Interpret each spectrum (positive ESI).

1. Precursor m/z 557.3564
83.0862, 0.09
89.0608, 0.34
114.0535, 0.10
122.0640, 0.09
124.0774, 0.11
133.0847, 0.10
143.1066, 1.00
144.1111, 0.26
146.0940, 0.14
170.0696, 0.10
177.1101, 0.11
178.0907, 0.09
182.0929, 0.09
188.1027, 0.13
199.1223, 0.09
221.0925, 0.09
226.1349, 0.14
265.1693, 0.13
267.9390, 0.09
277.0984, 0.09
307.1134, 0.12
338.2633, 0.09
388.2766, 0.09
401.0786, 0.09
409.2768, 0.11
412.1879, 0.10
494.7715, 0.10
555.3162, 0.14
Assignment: Ion formula C26H53O12+; adduct and structure open. A better scan would help confirm this. tR 264 s.

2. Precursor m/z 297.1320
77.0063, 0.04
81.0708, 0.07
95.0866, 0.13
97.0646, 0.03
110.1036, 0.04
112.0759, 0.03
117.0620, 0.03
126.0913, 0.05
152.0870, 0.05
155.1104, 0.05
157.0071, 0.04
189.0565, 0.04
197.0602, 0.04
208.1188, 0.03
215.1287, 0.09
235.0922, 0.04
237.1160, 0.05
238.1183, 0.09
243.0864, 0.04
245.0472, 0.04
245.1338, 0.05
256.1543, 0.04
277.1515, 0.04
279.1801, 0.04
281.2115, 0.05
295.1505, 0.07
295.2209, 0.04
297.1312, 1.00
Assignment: Ion formula C13H22NaO6+; adduct and structure open. A better scan would help confirm this. tR 260 s.

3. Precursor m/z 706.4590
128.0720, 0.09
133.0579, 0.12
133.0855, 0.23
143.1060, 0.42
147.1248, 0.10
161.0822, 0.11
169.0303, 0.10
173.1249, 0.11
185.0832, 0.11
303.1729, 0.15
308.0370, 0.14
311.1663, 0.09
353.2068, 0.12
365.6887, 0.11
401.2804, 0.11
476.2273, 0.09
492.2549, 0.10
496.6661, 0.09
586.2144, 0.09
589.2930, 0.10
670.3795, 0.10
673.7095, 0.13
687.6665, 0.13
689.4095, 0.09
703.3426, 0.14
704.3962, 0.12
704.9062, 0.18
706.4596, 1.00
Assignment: Ion formula probably C32H68NO15+. A better scan would help confirm this. tR 269 s.

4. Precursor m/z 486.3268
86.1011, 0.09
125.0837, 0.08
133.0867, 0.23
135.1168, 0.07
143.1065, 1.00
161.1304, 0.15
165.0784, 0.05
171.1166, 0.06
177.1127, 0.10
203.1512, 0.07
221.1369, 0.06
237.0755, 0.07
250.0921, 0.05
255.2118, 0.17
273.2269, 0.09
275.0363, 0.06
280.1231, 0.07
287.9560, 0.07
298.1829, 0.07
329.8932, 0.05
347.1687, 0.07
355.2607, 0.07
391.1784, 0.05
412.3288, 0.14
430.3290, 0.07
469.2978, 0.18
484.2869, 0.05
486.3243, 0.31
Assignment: Ion C22H48NO10+, likely [M+NH4]+ of C22H44O10; structure open. A better scan would help confirm this. tR 260 s.
Assigned peaks: 135.1168 C10H15+ | 143.1065 C8H15O2+ | 171.1166 C13H15+ | 177.1127 C8H17O4+ | 221.1369 C10H21O5+ | 237.0755 C12H13O5+ | 250.0921 C9H16NO7+ | 255.2118 C19H27+ | 469.2978 C22H45O10+ (loss of NH3) | 486.3243 precursor
Chance of each structure for C22H44O10 [M+NH4]+: CCCCCC(=O)OCCOCCOCCOCCOCCOCCOCCOCCO 0.37 | not listed 0.63

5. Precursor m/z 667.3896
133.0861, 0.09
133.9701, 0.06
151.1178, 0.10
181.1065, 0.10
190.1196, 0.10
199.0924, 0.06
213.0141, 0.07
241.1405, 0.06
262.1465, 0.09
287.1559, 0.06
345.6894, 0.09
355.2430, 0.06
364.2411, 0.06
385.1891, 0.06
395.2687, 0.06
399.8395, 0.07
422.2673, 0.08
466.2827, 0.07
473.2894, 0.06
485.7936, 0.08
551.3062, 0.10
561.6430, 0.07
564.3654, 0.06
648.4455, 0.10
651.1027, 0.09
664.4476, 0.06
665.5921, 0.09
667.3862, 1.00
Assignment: Ion formula probably C30H60NaO14+. Another ion of the same compound would help confirm this. tR 269 s.

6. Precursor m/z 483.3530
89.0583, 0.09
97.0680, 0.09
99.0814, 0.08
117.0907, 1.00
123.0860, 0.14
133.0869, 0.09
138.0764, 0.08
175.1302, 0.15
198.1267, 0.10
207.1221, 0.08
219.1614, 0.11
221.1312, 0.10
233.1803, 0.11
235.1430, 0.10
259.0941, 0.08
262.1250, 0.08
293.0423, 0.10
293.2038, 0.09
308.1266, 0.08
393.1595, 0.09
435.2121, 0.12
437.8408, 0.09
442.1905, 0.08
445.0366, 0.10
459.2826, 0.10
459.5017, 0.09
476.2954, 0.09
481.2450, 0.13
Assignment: Likely PPG (8), CC(O)COC(C)COC(C)COC(C)COC(C)COC(C)COC(C)COC(C)CO (C24H50O9, [M+H]+). Likely class: Organooxygen compounds. tR 266 s.
Assigned peaks: 117.0907 C6H13O2+ | 207.1221 C9H19O5+ | 221.1312 C17H17+
Chance of each structure for C24H50O9 [M+H]+: PPG (8), CC(O)COC(C)COC(C)COC(C)COC(C)COC(C)COC(C)COC(C)CO 0.79 | not listed 0.21

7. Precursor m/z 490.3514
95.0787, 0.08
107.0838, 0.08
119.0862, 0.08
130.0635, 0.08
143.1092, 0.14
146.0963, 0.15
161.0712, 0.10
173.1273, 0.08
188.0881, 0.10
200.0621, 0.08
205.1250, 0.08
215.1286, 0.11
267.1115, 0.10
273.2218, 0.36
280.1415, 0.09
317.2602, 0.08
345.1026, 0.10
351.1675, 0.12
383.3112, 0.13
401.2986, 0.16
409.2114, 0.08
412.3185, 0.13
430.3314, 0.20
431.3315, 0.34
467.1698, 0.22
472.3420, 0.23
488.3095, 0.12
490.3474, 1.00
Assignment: Neutral losses: H2O to 472.3420, C2H4O2 to 430.3314. By mass alone: 146.0963 C10H12N+, 119.0862 C9H11+. tR 258 s.

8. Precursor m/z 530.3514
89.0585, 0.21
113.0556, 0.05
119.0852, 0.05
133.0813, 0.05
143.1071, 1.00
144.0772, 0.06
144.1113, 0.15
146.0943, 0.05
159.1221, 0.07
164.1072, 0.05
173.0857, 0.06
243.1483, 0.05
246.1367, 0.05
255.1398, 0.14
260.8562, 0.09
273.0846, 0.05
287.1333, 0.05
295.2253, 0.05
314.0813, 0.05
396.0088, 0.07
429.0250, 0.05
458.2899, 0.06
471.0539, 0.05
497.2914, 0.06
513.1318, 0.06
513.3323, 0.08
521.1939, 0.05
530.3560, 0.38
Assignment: [M+NH4]+ of C24H48O11; best candidate, uncertain: CCCCCC(=O)OCCOCCOCCOCCOCCOCCOCCOCCOCCO. A better scan would help confirm this. tR 263 s.
Assigned peaks: 89.0585 C4H9O2+ | 119.0852 C9H11+ | 143.1071 C8H15O2+ | 164.1072 C10H14NO+ | 287.1333 C10H23O9+ | 530.3560 precursor
Chance of each structure for C24H48O11 [M+NH4]+: CCCCCC(=O)OCCOCCOCCOCCOCCOCCOCCOCCOCCO 0.66 | not listed 0.34

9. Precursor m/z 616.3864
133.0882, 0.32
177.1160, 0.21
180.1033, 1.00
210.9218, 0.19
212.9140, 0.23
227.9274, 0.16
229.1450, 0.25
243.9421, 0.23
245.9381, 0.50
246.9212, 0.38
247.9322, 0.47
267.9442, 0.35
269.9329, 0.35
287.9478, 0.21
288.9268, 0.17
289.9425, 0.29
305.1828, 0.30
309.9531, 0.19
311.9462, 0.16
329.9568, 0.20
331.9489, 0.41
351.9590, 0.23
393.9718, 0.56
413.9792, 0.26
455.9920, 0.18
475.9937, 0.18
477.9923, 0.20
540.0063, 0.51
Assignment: Ion formula probably C28H58NO13+. A better scan would help confirm this. Much of the strong signal is not assigned to this ion. tR 252 s.

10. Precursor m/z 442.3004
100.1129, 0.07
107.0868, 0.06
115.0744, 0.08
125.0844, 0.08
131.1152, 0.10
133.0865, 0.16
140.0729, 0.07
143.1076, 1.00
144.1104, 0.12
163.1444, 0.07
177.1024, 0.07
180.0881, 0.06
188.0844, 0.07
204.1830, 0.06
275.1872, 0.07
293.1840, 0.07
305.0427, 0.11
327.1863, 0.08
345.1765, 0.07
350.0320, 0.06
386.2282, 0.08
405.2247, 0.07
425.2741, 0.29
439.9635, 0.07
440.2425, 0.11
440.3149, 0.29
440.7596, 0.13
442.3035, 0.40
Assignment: Ion formula C20H44NO9+; adduct and structure open. A better scan would help confirm this. tR 256 s.

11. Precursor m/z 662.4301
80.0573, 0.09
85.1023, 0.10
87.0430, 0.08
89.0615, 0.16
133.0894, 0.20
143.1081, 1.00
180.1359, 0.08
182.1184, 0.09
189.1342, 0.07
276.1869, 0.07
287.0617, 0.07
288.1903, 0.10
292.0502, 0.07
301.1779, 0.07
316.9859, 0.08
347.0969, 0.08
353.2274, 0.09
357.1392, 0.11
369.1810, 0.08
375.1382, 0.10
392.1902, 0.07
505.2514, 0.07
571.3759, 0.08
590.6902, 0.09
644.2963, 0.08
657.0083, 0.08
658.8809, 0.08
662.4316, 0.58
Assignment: Ion formula C30H64NO14+; adduct and structure open. A better scan would help confirm this. tR 268 s.

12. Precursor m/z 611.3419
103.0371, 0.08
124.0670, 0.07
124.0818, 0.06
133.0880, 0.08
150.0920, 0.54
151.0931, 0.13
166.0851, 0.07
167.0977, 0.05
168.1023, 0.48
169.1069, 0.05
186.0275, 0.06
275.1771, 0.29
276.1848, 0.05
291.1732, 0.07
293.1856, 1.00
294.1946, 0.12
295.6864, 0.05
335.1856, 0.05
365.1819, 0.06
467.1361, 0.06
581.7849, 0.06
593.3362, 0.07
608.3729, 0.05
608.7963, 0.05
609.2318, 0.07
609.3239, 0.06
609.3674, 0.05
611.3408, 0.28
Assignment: Ion formula probably C33H47N4O7+. A better scan would help confirm this. tR 257 s.
Assigned peaks: 150.0920 C9H12NO+ | 166.0851 C9H12NO2+ | 168.1023 C9H14NO2+ | 291.1732 C21H23O+ | 293.1856 C16H25N2O3+ | 294.1946 C19H24N3+ | 365.1819 C17H25N4O5+ | 611.3408 precursor

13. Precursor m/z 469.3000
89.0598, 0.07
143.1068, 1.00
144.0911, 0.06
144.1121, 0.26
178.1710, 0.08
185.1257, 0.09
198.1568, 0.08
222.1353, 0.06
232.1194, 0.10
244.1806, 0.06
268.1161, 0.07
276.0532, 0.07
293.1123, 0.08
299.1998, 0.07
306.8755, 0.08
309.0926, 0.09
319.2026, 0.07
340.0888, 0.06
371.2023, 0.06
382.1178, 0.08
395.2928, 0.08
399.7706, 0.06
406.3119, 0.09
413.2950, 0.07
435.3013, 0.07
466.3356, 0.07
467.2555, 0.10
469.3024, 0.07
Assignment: Ion formula probably C22H45O10+. A better scan would help confirm this. tR 259 s.
Assigned peaks: 89.0598 C4H9O2+ | 143.1068 C8H15O2+ | 469.3024 precursor

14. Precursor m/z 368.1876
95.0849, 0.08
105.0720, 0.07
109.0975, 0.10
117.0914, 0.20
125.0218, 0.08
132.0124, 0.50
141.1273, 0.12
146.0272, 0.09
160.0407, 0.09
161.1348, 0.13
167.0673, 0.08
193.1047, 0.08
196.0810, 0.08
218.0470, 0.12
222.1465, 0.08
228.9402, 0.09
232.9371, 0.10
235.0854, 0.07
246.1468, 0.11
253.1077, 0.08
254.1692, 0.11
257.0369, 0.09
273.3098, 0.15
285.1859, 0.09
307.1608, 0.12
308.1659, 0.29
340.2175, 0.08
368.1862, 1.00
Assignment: Ion formula probably C19H30NO4S+. A better scan would help confirm this. tR 268 s.

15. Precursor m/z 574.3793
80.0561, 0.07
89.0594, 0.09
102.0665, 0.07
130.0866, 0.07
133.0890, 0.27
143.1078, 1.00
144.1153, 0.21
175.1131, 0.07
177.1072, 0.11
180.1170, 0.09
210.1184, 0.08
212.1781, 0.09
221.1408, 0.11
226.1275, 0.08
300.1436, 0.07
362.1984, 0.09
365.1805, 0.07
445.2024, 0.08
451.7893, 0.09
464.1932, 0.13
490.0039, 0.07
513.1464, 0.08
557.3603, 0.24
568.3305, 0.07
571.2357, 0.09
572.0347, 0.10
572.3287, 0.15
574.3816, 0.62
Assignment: Ion formula probably C26H56NO12+. tR 265 s.

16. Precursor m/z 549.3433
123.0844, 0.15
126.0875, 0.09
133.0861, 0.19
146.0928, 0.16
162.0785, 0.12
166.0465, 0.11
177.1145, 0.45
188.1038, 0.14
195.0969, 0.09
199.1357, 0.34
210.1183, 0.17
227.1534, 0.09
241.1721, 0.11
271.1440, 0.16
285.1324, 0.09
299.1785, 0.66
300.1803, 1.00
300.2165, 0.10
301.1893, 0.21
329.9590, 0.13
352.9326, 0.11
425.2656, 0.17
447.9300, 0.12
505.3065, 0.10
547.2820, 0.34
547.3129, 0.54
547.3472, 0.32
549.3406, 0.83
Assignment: No confident match or formula. tR 251 s.

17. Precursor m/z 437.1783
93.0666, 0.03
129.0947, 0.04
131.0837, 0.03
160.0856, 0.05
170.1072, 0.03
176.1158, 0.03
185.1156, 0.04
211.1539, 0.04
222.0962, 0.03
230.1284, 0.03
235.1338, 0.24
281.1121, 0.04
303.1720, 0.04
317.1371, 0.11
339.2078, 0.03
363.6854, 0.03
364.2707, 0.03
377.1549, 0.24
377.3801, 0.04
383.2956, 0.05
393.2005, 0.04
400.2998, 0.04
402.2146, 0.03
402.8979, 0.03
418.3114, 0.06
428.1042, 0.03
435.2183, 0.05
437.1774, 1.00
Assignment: Ion formula probably C20H30NaO9+. tR 258 s.

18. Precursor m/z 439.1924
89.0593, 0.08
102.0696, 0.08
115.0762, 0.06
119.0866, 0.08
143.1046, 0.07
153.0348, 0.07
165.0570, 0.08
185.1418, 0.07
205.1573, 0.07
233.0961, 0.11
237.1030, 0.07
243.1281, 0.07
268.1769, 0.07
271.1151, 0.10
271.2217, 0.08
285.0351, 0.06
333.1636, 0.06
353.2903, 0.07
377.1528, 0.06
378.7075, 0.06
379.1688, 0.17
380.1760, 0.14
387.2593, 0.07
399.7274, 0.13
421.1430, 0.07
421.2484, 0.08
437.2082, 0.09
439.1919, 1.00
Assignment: Ion formula probably C20H32NaO9+. A better scan would help confirm this. tR 263 s.

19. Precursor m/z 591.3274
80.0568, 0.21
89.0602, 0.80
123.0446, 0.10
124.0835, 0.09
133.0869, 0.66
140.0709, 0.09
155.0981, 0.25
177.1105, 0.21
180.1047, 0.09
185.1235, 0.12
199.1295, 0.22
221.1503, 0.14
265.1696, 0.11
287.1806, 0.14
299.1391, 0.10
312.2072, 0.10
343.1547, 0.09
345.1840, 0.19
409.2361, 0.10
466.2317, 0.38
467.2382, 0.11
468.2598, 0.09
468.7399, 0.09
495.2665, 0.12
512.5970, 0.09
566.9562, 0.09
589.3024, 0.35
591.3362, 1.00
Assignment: By mass alone: 140.0709 C7H10NO2+, 123.0446 C7H7O2+, 89.0602 C4H9O2+. Commonly read as 89.0602 (polyethylene glycol unit), though other structures fit. tR 252 s.

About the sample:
Organism or sample type: Homo sapiens
Instrument: maXis impact HD
Extract: 90% ethanol-water
Material: stool (fecal swab)
Method: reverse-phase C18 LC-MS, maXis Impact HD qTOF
Study: American Gut Phase 1 - Metabolomics
